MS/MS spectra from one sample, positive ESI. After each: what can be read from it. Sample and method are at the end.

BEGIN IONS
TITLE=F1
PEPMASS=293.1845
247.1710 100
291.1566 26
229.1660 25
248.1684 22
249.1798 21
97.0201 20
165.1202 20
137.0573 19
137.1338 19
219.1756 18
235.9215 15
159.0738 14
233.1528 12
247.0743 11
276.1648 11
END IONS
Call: Tentative formulas, best first: C16H25N2O3+, score 0.15. Losses from the precursor: CH2O2 + H2O to 229.1660. By mass alone: 137.1338 C10H17+. Observed at 235 s.

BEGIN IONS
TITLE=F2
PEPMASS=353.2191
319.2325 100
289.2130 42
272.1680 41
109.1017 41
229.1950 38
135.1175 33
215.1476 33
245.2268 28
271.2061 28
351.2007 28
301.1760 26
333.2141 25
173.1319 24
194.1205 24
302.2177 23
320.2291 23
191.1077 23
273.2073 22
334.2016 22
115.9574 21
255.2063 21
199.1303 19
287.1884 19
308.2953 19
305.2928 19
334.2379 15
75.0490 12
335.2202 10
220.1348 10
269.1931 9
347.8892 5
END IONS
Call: Losses from the precursor: HF to 333.2141, H2S to 319.2325. By mass alone: 135.1175 C10H15+, 109.1017 C8H13+. Observed at 288 s.

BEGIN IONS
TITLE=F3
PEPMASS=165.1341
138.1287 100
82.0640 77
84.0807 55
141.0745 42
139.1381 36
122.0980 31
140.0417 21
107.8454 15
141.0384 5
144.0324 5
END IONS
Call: Not annotated. Observed at 285 s.

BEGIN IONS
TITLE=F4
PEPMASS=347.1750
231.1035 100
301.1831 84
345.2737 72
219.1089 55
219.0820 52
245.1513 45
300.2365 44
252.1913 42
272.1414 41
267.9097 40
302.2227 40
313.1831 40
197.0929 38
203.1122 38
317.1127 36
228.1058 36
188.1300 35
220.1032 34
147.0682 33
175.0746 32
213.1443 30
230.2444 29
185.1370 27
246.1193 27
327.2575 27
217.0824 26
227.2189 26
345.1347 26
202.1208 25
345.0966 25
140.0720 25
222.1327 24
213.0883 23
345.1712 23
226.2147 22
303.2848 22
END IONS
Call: Losses from the precursor: C2H5NO2 to 272.1414. By mass alone: 140.0720 C7H10NO2+. Observed at 310 s.

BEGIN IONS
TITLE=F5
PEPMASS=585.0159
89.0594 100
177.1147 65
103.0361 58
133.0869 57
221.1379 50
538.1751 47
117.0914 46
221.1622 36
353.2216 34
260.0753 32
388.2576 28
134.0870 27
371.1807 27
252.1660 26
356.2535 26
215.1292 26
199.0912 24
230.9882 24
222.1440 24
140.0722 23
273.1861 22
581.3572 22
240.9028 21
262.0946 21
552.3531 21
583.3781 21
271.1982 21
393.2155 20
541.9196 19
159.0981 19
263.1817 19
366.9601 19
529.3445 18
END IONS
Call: By mass alone: 140.0722 C7H10NO2+, 89.0594 C4H9O2+. Often a marker: 89.0594 (polyethylene glycol unit); isomers are possible. Observed at 234 s.

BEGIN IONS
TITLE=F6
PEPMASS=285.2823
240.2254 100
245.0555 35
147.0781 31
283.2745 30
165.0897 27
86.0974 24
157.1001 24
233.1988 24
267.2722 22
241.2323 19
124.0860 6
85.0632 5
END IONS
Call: Losses from the precursor: H2O to 267.2722, C2H7N to 240.2254. Observed at 282 s.

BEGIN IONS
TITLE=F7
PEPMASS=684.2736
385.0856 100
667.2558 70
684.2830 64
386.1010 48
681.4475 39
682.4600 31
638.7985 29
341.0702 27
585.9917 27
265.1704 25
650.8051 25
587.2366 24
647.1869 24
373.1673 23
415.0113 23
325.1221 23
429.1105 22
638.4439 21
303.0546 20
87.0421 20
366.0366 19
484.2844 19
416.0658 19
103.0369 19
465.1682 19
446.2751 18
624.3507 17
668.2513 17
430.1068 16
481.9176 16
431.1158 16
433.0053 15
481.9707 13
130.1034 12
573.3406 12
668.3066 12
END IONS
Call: By mass alone: 103.0369 C4H7O3+, 87.0421 C4H7O2+. Observed at 265 s.

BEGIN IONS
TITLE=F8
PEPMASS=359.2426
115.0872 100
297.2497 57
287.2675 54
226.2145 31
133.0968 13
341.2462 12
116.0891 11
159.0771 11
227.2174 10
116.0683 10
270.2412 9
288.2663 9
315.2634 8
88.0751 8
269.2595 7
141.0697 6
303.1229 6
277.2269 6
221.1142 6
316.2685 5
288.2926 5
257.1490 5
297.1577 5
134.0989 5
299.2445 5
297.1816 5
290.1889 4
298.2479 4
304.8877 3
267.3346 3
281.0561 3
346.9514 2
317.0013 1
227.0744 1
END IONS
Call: By mass alone: 115.0872 C5H11N2O+, 88.0751 C4H10NO+. Observed at 286 s.

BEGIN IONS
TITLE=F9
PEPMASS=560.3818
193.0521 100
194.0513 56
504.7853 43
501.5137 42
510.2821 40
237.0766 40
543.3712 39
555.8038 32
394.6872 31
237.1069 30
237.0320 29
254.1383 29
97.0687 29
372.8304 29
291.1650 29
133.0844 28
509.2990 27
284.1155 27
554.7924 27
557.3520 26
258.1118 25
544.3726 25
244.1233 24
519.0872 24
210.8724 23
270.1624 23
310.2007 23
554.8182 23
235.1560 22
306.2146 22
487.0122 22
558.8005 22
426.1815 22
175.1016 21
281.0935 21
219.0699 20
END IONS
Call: No confident match or formula. Observed at 239 s.

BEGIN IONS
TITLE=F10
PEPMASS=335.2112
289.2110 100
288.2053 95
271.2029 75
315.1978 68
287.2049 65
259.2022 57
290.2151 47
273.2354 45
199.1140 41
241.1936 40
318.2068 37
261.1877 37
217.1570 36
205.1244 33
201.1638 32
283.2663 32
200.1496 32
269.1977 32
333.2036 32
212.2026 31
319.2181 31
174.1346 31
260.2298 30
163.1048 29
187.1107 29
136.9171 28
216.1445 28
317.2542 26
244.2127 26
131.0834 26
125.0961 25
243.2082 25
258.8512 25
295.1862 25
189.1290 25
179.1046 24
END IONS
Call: Best ion formula, uncertain: C20H29O4+. What was isolated is the M+2 isotope of that ion. Observed at 318 s.

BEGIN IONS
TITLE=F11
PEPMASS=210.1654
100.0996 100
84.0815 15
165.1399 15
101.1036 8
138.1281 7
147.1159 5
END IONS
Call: No confident match or formula. Observed at 284 s.

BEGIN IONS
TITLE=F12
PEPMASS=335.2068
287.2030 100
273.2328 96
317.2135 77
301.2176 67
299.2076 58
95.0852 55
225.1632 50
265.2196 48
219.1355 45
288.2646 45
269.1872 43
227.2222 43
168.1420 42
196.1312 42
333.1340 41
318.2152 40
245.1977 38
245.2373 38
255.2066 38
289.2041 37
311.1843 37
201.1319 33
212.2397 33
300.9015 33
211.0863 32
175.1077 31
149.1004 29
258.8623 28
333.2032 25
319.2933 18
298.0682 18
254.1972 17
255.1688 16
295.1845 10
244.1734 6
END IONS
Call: Losses from the precursor: H2S to 301.2176, CH4S to 287.2030. Observed at 320 s.

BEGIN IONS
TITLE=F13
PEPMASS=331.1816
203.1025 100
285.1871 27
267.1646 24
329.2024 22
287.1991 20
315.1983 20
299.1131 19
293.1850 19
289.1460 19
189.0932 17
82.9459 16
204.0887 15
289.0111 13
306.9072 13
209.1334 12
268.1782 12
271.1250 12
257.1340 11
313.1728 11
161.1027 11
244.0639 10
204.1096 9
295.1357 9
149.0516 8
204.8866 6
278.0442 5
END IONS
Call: Losses from the precursor: H2O to 313.1728, CH2O2 + H2O to 267.1646. Observed at 262 s.

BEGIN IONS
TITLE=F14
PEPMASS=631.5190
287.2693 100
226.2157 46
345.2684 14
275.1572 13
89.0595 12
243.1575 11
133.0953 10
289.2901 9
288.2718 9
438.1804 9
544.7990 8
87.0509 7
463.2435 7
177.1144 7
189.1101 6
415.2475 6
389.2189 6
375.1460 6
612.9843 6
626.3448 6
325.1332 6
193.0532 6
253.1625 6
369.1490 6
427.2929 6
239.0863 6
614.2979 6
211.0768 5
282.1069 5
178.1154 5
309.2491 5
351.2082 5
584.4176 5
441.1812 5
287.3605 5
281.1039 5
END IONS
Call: By mass alone: 133.0953 C5H13N2O2+, 89.0595 C4H9O2+. Observed at 272 s.

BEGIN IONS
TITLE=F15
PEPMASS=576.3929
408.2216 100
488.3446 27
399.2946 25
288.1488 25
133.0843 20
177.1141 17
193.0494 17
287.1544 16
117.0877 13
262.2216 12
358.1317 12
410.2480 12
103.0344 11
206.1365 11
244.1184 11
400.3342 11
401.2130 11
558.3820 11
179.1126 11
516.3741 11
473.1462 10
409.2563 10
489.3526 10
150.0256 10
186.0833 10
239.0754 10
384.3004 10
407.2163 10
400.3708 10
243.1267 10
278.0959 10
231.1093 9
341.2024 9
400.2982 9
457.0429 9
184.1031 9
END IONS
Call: Losses from the precursor: H2O to 558.3820, C2H4O2 to 516.3741. Observed at 292 s.

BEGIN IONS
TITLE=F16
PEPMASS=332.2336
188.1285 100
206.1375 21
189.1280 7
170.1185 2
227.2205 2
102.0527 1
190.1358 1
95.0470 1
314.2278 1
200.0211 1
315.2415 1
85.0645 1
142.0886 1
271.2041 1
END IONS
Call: Tentative formulas, best first: C19H30N3O2+, score 0.29. Observed at 296 s.

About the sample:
Source: Homo sapiens
MS platform: maXis
Preparation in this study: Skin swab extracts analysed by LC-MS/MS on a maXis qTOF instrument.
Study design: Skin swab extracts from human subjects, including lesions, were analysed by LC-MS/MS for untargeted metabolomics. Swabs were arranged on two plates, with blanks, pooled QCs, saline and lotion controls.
This injection: material: skin swab extract
Data set: skin swabs
